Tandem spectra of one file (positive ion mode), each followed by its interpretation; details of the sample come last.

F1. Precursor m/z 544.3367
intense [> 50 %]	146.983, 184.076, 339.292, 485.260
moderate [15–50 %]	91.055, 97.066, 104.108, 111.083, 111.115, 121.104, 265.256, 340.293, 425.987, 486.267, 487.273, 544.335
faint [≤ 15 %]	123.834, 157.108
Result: Ion formula probably C26H52NNaO7P+. Likely class: Glycerophospholipids. Eluted at 6.8 min.
Peaks: 91.055: C7H7+ | 97.066: C6H9O+ | 104.108: C5H14NO+ | 146.983: C4H4O4P+ | 184.076: C12H10NO+ | 485.260: C23H43NaO7P+ loss of C3H9N | 544.335: precursor

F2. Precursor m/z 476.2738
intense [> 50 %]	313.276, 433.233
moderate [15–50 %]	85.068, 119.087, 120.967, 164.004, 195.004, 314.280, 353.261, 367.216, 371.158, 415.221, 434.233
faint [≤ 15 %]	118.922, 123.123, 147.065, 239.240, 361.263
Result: A weak lead: LPE 16:0, C21H44NO7P, [M+Na]+. Eluted at 6.7 min.
Peaks: 147.065: C6H11O4+ | 313.276: C19H37O3+ | 415.221: C19H37NaO6P+ loss of C2H7NO | 433.233: C19H39NaO7P+ loss of C2H5N

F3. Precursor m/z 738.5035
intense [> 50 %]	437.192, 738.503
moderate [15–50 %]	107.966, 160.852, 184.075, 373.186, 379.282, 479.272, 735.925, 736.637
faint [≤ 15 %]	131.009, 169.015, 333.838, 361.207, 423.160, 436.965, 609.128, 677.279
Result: Ion formula probably C41H73NO8P+. A better scan would help confirm this. Eluted at 6.2 min.

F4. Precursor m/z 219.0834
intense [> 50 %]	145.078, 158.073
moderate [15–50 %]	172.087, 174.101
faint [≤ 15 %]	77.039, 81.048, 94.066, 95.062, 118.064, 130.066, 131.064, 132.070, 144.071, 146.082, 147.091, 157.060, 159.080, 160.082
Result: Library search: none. Formula: undetermined. By mass alone: 77.039 C6H5+. Eluted at 0.3 min.

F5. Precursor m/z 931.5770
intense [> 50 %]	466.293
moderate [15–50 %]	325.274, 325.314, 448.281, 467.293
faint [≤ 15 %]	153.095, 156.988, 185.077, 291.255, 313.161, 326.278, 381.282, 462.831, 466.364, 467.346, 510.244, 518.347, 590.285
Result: Ion formula probably C50H84NaO14+. Eluted at 6.6 min.
Peaks: 185.077: C7H14NaO4+ | 291.255: C16H35O4+ | 381.282: C19H41O7+ | 467.346: C29H48NaO3+

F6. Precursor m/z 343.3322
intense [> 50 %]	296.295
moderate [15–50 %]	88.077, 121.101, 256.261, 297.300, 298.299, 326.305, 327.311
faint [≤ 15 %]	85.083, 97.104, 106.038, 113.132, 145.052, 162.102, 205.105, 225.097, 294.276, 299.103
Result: Ion formula probably C20H43N2O2+. Eluted at 6.5 min.
Peaks: 113.132: C8H17+ | 121.101: C9H13+ | 296.295: C19H38NO+ loss of CH5NO | 326.305: C20H40NO2+ loss of NH3

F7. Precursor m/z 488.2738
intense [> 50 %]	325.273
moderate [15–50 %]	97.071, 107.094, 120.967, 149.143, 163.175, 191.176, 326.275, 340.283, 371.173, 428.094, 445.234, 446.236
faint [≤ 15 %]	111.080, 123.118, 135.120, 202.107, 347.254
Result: A weak lead: LPE 17:1, C22H44NO7P, [M+Na]+. A better scan would help confirm this. Eluted at 6.5 min.
Peaks: 111.080: C7H11O+ | 123.118: C9H15+ | 202.107: C9H16NO4+ | 347.254: C20H36NaO3+ | 445.234: C20H39NaO7P+ loss of C2H5N

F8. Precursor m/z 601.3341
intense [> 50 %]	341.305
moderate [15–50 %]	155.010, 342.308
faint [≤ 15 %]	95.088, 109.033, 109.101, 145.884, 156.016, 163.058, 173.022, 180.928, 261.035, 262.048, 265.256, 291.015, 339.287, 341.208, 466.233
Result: Likely the lipid LPI 18:0 (C27H53O12P, [M+H]+). Eluted at 7.1 min.
Peaks: 109.101: C8H13+ | 155.010: C3H8O5P+ | 173.022: C3H10O6P+ | 339.287: C21H39O3+ | 341.208: C15H34O6P+ | 341.305: C21H41O3+

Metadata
Organism listed for the study: Homo sapiens
Acquired on: maXis
Preparation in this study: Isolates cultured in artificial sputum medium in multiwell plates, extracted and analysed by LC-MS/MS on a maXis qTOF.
Medium: artificial sputum medium
Material: culture
Project: CF Strains ASM Media
Keywords: Cystic Fibrosis, isolates, pathogen
